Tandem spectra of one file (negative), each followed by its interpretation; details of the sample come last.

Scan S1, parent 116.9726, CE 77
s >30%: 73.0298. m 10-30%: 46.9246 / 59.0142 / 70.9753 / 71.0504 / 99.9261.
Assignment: No annotation. The spectrum may be mixed. Observed at 507 s.

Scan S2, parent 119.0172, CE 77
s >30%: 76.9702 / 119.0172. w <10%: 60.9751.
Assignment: Ion formula probably C4H7O2S-. The spectrum may be mixed. Observed at 507 s.
Annotated peaks: 60.9751 CHOS- (C3H6O lost); 76.9702 CHO2S- (C3H6 lost); 119.0172 precursor

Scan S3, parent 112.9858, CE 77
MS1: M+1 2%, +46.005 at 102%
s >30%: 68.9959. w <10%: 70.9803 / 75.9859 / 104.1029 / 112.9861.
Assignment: [M-H]- of C2HF3O2; best candidate, uncertain: Trifluoroacetic acid, O=C(O)C(F)(F)F. Observed at 507 s.
Annotated peaks: 68.9959 CF3- (CO2 lost); 112.9861 precursor
Structure candidates for C2HF3O2 [M-H]-, most likely first: Trifluoroacetic acid, O=C(O)C(F)(F)F (54%); 2,2-difluoro-2-hydroxyacetyl fluoride, O=C(F)C(O)(F)F (10%); difluoromethyl carbonofluoridate, O=C(F)OC(F)F (5%); none of these (31%)

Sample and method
Organism: Escherichia coli
Mass spectrometer: Thermo Orbitrap Exploris 240
Strain: clinical isolate
Dose: 4x MIC
Time: 0 h
Material: bacterial cell pellet
Dataset: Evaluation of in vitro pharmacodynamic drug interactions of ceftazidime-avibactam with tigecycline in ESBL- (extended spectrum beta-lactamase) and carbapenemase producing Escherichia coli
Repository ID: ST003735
